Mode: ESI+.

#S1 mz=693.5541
184.0711(21) 266.2861(7)(C18H36N+) 267.2878(8) 308.2965(28)(C20H38NO+) 322.3101(13)(C21H40NO+) 326.3071(35)(C20H40NO2+) 534.5268(15)(C35H68NO2+ (C2H10NO5P lost)) 550.5259(20) 551.5079(12) 552.5346(100)(C35H70NO3+ (C2H8NO4P lost)) 553.5325(25)(C34H69N2O3+ (C3H9O4P lost)) 554.5367(12) 690.5192(8) 693.5541(26)(C37H78N2O7P+ (precursor))
Result: Ion formula C37H78N2O7P+; adduct and structure open. Class: Organic phosphoric acids and derivatives. A better scan would help confirm this. Elutes at 708 s.

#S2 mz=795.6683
184.0762(16) 301.1442(5) 319.2213(4) 369.2691(5) 406.8243(5) 409.3297(100) 410.3304(39) 411.3414(5)(C23H48NaO4+) 413.2677(45) 414.2717(6) 599.4908(6) 599.9880(7) 791.5817(5) 793.5502(8)
Result: Tentative composition C46H92NaO8+. Elutes at 660 s.

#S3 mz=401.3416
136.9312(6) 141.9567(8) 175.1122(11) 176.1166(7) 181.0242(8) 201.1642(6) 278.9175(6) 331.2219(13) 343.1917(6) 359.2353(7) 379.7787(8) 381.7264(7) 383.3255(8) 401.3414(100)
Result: Tentative composition C27H45O2+. A better scan would help confirm this. Elutes at 637 s.

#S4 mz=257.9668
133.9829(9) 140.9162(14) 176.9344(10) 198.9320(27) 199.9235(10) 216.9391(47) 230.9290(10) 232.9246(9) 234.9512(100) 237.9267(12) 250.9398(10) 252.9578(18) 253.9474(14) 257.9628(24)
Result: Likely inorganic or metal-containing ion. Elutes at 801 s.

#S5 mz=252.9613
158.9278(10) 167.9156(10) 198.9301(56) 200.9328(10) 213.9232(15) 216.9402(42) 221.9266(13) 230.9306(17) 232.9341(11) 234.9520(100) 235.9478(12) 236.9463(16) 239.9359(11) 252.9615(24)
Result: Likely inorganic or metal-containing ion. A better scan would help confirm this. Elutes at 805 s.

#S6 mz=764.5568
146.9820(57)(C2H5NaO4P+) 184.0738(100) 207.1055(9) 279.2690(19) 329.2545(13) 561.5169(13) 581.4777(9) 705.4882(14)(C39H71NaO7P+ (C3H9N lost)) 706.5030(11) 707.4728(8) 760.5765(12) 762.4925(10) 762.6205(12) 764.5637(83)(C42H80NNaO7P+ (precursor))
Result: Tentative composition C42H80NNaO7P+. Class: Glycerophospholipids. Another ion of the same compound would help confirm this. Elutes at 644 s.

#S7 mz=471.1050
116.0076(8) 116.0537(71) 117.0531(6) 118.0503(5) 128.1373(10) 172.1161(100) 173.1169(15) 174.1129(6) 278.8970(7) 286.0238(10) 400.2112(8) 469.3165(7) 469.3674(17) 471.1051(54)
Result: Tentative formulas, best first: C19H23N2O10S+, score 0.12. Elutes at 729 s.

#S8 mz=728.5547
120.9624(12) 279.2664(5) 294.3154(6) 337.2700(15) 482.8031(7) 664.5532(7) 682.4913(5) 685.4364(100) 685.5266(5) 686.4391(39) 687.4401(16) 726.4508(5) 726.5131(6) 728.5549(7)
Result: Tentative composition C41H79NO7P+. Much of the strong signal is not assigned to this ion. Elutes at 750 s.

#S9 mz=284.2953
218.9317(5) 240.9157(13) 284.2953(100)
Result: Tentative composition C18H38NO+. A better scan would help confirm this. Elutes at 666 s.

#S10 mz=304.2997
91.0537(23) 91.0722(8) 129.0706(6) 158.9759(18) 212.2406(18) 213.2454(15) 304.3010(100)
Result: Ion formula C21H38N+; adduct and structure open. A better scan would help confirm this. Elutes at 742 s.

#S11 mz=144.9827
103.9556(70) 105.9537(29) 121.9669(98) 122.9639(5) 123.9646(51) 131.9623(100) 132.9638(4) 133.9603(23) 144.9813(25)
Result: Likely inorganic or metal-containing ion. Elutes at 748 s.

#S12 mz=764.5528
125.0003(13) 148.8411(9) 184.0730(100) 381.2962(11) 407.3206(17) 409.2602(13) 486.2258(9) 492.3712(15) 575.5093(11)(C37H67O4+ (C5H13NNaO3P lost)) 577.5093(17) 583.4392(13) 583.9242(11) 588.9254(12) 764.5544(49)(C42H80NNaO7P+ (precursor))
Result: Tentative composition C42H80NNaO7P+. Another ion of the same compound would help confirm this. Elutes at 611 s.

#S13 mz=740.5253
146.9839(11)(C4H4O4P+) 164.0133(11) 184.0738(100)(C5H15NO4P+) 185.0674(6) 208.0008(7)(C5H7NO6P+) 226.2281(7) 364.2274(7) 577.5131(7) 671.4898(8) 683.4421(7) 683.4734(10)(C38H68O8P+ (C3H7N lost)) 697.4777(7)(C39H70O8P+ (C2H5N lost)) 737.5073(15) 738.5298(14)
Result: C41H75NO8P+; most likely C41H74NO8P as [M+H]+. No structure assigned. Elutes at 680 s.

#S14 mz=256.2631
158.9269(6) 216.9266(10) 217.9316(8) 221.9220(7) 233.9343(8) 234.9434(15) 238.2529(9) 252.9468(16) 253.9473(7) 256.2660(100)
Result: Tentative composition C16H34NO+. A better scan would help confirm this. Elutes at 613 s.

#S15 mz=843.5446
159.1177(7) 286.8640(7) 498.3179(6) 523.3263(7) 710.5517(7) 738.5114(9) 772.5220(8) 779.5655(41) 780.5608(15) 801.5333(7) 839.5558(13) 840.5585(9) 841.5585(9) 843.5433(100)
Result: Losses from the precursor: C2H2O to 801.5333. Elutes at 708 s.

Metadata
Instrument: maXis
Preparation in this study: Tooth scrapings extracted with 2:1:1 methanol-acetonitrile-water, sonicated, dried, redissolved in 80% methanol; UPLC Kinetex C18, maXis Q-TOF, positive ESI, m/z 50-2000, data-dependent MS/MS.
Run details: time: baseline (visit 1); method: C18 reversed-phase UPLC, maXis Q-TOF, positive ESI; clinical group: chronic periodontitis
Title: Periodontitis
Tags: periodontitis
Repository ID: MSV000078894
